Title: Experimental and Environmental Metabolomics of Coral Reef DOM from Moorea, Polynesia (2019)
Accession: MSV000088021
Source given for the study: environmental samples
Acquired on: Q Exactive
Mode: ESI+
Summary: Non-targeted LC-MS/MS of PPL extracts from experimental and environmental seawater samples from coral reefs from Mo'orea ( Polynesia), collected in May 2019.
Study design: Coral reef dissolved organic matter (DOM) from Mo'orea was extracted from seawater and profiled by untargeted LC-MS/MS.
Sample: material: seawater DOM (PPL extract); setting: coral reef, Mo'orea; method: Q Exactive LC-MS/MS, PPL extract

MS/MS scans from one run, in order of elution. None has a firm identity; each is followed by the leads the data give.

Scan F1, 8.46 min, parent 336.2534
128.1435[4.8] = C8H18N+;130.1591[44.3] = C8H20N+;191.0703[8.4];207.1018[100.0] = C12H15O3+;336.2540[77.8] = precursor
Assignment: Ion formula probably C20H34NO3+. (p = 0.85)

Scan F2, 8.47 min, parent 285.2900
240.2324[100.0] = C15H30NO+;285.2902[52.7] = precursor
Assignment: Likely N-[3-(Dimethylamino)propyl]dodecanamide, CCCCCCCCCCCC(=O)NCCCN(C)C or a close isomer (C17H36N2O, [M+H]+). (p = 0.88).
Possible structures for C17H36N2O [M+H]+ (probability): N-[3-(Dimethylamino)propyl]dodecanamide, CCCCCCCCCCCC(=O)NCCCN(C)C: 88% | none of these: 12%

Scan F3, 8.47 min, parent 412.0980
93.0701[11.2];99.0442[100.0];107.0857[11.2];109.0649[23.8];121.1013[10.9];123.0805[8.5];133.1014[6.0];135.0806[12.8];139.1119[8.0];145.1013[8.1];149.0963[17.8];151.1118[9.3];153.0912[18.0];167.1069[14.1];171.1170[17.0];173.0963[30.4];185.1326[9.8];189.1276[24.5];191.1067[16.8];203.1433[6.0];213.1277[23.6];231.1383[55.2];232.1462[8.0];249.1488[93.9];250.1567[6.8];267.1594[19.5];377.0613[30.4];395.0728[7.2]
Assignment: Mass differences fit H2O + NH3 to 377.0613. Small ions: 171.1170 C13H15+, 167.1069 C10H15O2+, 153.0912 C9H13O2+, 151.1118 C10H15O+, 149.0963 C10H13O+, 145.1013 C11H13+, 139.1119 C9H15O+, 135.0806 C9H11O+, 133.1014 C10H13+, 123.0805 C8H11O+, 121.1013 C9H13+, 109.0649 C7H9O+, 107.0857 C8H11+, 99.0442 C5H7O2+, 93.0701 C7H9+. Formula candidates: C19H23ClNO5S+ (score 0.29, explains 100%). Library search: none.

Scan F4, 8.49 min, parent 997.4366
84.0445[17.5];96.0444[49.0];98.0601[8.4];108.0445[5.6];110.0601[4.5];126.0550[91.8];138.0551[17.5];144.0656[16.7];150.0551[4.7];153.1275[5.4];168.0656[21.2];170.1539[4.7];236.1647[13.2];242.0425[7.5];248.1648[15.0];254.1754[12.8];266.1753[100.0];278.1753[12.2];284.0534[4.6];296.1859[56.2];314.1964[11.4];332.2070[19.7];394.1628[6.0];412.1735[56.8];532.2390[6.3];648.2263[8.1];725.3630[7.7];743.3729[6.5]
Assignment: Small ions: 168.0656 C8H10NO3+, 153.1275 C10H17O+, 144.0656 C6H10NO3+, 138.0551 C7H8NO2+, 126.0550 C6H8NO2+, 108.0445 C6H6NO+, 98.0601 C5H8NO+, 96.0444 C5H6NO+, 84.0445 C4H6NO+. Often a marker: 84.0445 (glutamate or glutamine fragment); isomers are possible. No confident formula. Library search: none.

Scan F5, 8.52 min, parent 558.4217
115.0755[12.6] = C6H11O2+;117.0911[100.0] = C6H13O2+;175.1331[43.5] = C9H19O3+;233.1749[14.7] = C12H25O4+
Assignment: [M+NH4]+ of C27H56O10; best candidate, uncertain: PPG (9), CC(O)COC(C)COC(C)COC(C)COC(C)COC(C)COC(C)COC(C)COC(C)CO. Class: Organooxygen compounds. (p = 0.67).
Possible structures for C27H56O10 [M+NH4]+ (probability): PPG (9), CC(O)COC(C)COC(C)COC(C)COC(C)COC(C)COC(C)COC(C)COC(C)CO: 67% | none of these: 33%

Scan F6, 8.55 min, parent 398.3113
79.0545[6.0] = C6H7+;81.0701[100.0] = C6H9+;83.0857[5.8] = C6H11+;85.0650[4.9] = C5H9O+;89.0598[28.6] = C4H9O2+;93.0700[4.9] = C7H9+;95.0491[5.5] = C6H7O+;95.0858[8.3] = C7H11+;107.0856[7.7] = C8H11+;109.1013[9.5] = C8H13+;117.0700[4.8] = C9H9+;120.0808[5.5];121.1014[5.2] = C9H13+;123.0806[5.3] = C8H11O+;123.1169[74.7] = C9H15+;131.0856[6.3] = C10H11+;141.1275[16.0] = C9H17O+;149.0964[5.4] = C10H13O+;159.1174[6.0] = C12H15+;160.1248[5.7];168.1383[11.9] = C10H18NO+;182.1544[4.6] = C11H20NO+;185.1532[5.8] = C11H21O2+;229.1802[34.7];246.8624[6.3];317.2354[7.8];380.2947[6.4];398.3067[22.8]
Assignment: Ion formula probably C19H44NO7+. (p = 0.67)

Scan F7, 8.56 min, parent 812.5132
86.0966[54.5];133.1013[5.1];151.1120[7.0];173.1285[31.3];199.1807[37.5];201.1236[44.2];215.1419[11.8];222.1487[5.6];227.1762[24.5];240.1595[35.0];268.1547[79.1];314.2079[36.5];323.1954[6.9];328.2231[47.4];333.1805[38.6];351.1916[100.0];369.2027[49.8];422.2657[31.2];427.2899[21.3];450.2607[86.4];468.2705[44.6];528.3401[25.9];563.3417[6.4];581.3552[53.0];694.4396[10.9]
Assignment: Small ions: 173.1285 C8H17N2O2+, 151.1120 C10H15O+, 133.1013 C10H13+, 86.0966 C5H12N+. Often a marker: 86.0966 (leucine or isoleucine immonium); isomers are possible. No confident formula. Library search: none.

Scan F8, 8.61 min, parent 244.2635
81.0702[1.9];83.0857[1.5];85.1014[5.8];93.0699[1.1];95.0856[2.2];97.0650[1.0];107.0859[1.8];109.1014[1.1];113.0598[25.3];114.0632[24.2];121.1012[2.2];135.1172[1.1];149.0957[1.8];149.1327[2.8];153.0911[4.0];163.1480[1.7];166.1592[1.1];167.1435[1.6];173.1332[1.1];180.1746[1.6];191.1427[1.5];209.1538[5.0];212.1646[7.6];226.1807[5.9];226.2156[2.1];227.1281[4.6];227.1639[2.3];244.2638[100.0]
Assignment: Ion formula probably C15H34NO+. Another ion of the same compound would help confirm this.

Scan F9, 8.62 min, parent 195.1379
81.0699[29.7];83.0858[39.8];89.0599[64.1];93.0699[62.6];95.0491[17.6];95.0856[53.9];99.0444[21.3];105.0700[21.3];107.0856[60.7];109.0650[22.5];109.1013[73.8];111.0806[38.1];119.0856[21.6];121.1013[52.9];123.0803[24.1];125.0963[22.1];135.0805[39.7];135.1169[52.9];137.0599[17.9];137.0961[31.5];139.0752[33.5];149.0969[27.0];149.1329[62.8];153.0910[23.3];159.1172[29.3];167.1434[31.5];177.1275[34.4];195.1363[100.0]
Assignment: Mass differences fit H2O to 177.1275, CH2O2 to 149.1329, C4H8 to 139.0752, C2H4O2 to 135.1169. Small ions: 167.1434 C11H19O+, 153.0910 C9H13O2+, 149.1329 C11H17+, 137.0961 C9H13O+, 137.0599 C8H9O2+, 135.1169 C10H15+, 135.0805 C9H11O+, 125.0963 C8H13O+, 123.0803 C8H11O+, 121.1013 C9H13+, 119.0856 C9H11+, 111.0806 C7H11O+, 109.1013 C8H13+, 109.0650 C7H9O+, 107.0856 C8H11+, 105.0700 C8H9+, 99.0444 C5H7O2+, 95.0856 C7H11+, 95.0491 C6H7O+, 93.0699 C7H9+, 89.0599 C4H9O2+, 83.0858 C6H11+, 81.0699 C6H9+. Often a marker: 89.0599 (polyethylene glycol unit); isomers are possible. No confident formula. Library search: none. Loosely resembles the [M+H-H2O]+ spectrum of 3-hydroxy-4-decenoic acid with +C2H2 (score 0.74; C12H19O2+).

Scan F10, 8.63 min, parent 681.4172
84.0445[62.0] = C4H6NO+;96.0444[12.0] = C5H6NO+;110.0237[4.5] = C5H4NO2+;126.0551[23.5] = C6H8NO2+;144.0656[78.2] = C6H10NO3+;153.1272[5.6] = C10H17O+;236.1647[38.2] = C14H22NO2+;248.1644[4.1] = C15H22NO2+;254.1753[50.1] = C14H24NO3+;266.1753[33.3] = C15H24NO3+;296.1858[8.8] = C16H26NO4+;314.1965[23.3] = C16H28NO5+;332.2070[100.0] = C16H30NO6+;365.2773[4.4]
Assignment: Ion formula probably C32H61N2O13+. Another ion of the same compound would help confirm this. (p = 0.51)

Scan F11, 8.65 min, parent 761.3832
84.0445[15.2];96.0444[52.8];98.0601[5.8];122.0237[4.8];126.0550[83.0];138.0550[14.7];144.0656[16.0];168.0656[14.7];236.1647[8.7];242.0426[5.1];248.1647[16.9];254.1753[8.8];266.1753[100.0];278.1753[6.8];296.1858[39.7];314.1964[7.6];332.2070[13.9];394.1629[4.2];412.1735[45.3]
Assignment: Small ions: 168.0656 C8H10NO3+, 144.0656 C6H10NO3+, 138.0550 C7H8NO2+, 126.0550 C6H8NO2+, 98.0601 C5H8NO+, 96.0444 C5H6NO+, 84.0445 C4H6NO+. Often a marker: 84.0445 (glutamate or glutamine fragment); isomers are possible. No confident formula. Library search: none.

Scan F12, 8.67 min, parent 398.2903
81.0702[8.8] = C6H9+;91.0540[6.0] = C7H7+;93.0703[5.2] = C7H9+;95.0856[11.4] = C7H11+;105.0700[7.9] = C8H9+;107.0857[10.9] = C8H11+;109.0649[7.0] = C7H9O+;109.1014[11.9] = C8H13+;119.0853[5.4] = C9H11+;121.1012[5.7] = C9H13+;133.1014[7.3] = C10H13+;135.0810[5.9] = C9H11O+;137.0962[5.8] = C9H13O+;143.0853[6.8] = C11H11+;147.1171[5.6] = C11H15+;149.0966[8.0] = C10H13O+;154.1228[100.0] = C9H16NO+;160.1155[5.6];167.1074[6.4] = C10H15O2+;172.1333[45.8] = C9H18NO2+;173.1326[6.2] = C13H17+;175.1120[6.4] = C12H15O+;211.1888[5.3];257.1902[23.9];299.2010[35.9] = C20H27O2+;317.2110[16.9] = C20H29O3+;362.2705[7.7];380.2959[10.8]
Assignment: Ion formula probably C22H40NO5+. (p = 0.88)

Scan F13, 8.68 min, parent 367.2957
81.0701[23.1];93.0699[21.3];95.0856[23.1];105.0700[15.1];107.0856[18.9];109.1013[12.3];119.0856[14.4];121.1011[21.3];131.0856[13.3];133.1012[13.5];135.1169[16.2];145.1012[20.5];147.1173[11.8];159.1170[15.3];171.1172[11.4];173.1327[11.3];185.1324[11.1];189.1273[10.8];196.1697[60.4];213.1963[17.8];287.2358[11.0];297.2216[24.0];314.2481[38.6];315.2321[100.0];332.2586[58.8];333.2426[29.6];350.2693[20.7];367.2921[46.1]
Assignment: Mass differences fit NH3 to 350.2693, H2O + NH3 to 332.2586. Formula candidates: C21H39N2O3+ (score 0.93, explains 80%). Top candidate: [M+H]+ of C21H38N2O3. Under C21H39N2O3+: fragments: 350.2693 C21H36NO3+, 332.2586 C21H34NO2+, 314.2481 C21H32NO+, 213.1963 C12H25N2O+, 196.1697 C12H22NO+, 189.1273 C13H17O+, 185.1324 C14H17+, 173.1327 C13H17+, 171.1172 C13H15+, 159.1170 C12H15+, 147.1173 C11H15+, 145.1012 C11H13+, 135.1169 C10H15+, 133.1012 C10H13+, 131.0856 C10H11+, 121.1011 C9H13+, 119.0856 C9H11+, 109.1013 C8H13+, 107.0856 C8H11+, 105.0700 C8H9+, 95.0856 C7H11+, 93.0699 C7H9+, 81.0701 C6H9+. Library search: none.

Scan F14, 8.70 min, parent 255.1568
81.0701[4.2] = C6H9+;83.0858[3.7] = C6H11+;85.0650[5.1] = C5H9O+;93.0700[20.0] = C7H9+;95.0492[3.2] = C6H7O+;95.0857[7.7] = C7H11+;97.0649[3.1] = C6H9O+;107.0856[8.1] = C8H11+;109.0650[3.2] = C7H9O+;109.1013[7.6] = C8H13+;113.0598[4.5] = C6H9O2+;119.0854[3.0] = C9H11+;121.1014[4.6] = C9H13+;123.1168[3.3] = C9H15+;125.0963[4.5] = C8H13O+;135.0805[7.4] = C9H11O+;135.1171[4.4] = C10H15+;137.0964[3.6] = C9H13O+;139.0755[4.1] = C8H11O2+;145.1010[4.4] = C11H13+;149.1328[3.5] = C11H17+;159.1172[3.4] = C12H15+;163.0753[4.2];195.1380[23.7] = C12H19O2+;205.1227[3.2];209.0966[4.7];237.1854[5.2];255.1578[100.0] = precursor
Assignment: Ion C12H24NaO4+, likely [M+Na]+ of C12H24O4; structure open. (p = 0.72)

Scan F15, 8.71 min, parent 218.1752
99.0441[5.0] = C5H7O2+;100.0758[10.5] = C5H10NO+;118.0863[10.9] = C5H12NO2+;156.1385[100.0] = C9H18NO+;165.0912[4.8];174.1491[35.1] = C9H20NO2+;183.1018[17.5];218.1750[7.9] = precursor
Assignment: Ion C11H24NO3+, likely [M+H]+ of C11H23NO3; structure open. (p = 0.76)

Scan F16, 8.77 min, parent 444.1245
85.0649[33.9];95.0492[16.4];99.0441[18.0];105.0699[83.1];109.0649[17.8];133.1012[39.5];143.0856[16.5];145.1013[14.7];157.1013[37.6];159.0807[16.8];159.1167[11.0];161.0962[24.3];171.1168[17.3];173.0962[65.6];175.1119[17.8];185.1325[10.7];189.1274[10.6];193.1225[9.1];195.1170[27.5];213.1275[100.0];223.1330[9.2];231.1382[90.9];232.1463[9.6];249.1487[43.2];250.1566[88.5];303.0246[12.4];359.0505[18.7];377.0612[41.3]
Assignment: Small ions: 171.1168 C13H15+, 159.1167 C12H15+, 157.1013 C12H13+, 145.1013 C11H13+, 143.0856 C11H11+, 133.1012 C10H13+, 109.0649 C7H9O+, 105.0699 C8H9+, 99.0441 C5H7O2+, 95.0492 C6H7O+, 85.0649 C5H9O+. Formula candidates: C17H22N3O11+ (score 0.20, explains 100%). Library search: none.

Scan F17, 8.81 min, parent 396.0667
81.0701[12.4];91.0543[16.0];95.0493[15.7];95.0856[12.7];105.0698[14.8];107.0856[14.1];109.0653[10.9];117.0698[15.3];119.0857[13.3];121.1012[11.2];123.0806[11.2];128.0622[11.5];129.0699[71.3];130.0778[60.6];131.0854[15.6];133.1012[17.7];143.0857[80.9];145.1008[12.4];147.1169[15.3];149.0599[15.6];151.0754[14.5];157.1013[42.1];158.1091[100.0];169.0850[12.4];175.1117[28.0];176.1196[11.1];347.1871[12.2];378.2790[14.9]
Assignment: Small ions: 157.1013 C12H13+, 151.0754 C9H11O2+, 147.1169 C11H15+, 145.1008 C11H13+, 143.0857 C11H11+, 133.1012 C10H13+, 131.0854 C10H11+, 129.0699 C10H9+, 123.0806 C8H11O+, 121.1012 C9H13+, 119.0857 C9H11+, 117.0698 C9H9+, 109.0653 C7H9O+, 107.0856 C8H11+, 105.0698 C8H9+, 95.0856 C7H11+, 95.0493 C6H7O+, 91.0543 C7H7+, 81.0701 C6H9+. Often a marker: 91.0543 (benzyl or tropylium); isomers are possible. Formula candidates: C11H20NNaO11P+ (score 0.14, explains 96%). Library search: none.

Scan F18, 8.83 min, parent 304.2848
85.1013[9.2] = C6H13+;86.0602[4.0] = C4H8NO+;88.0758[5.9] = C4H10NO+;113.0597[18.4] = C6H9O2+;118.0863[4.3] = C5H12NO2+;122.0812[52.1] = C4H12NO3+;256.2636[6.8] = C16H34NO+;304.2851[100.0] = precursor
Assignment: Ion formula probably C17H38NO3+. (p = 0.55).
Possible structures for C17H37NO3 [M+H]+ (probability): N,N-bis(2-hydroxyethyl)tridecan-1-amine oxide, CCCCCCCCCCCCC[N+]([O-])(CCO)CCO: 44% | none of these: 56%

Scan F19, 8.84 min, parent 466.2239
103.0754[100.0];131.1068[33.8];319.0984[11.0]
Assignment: Small ions: 131.1068 C7H15O2+, 103.0754 C5H11O2+. No confident formula. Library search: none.
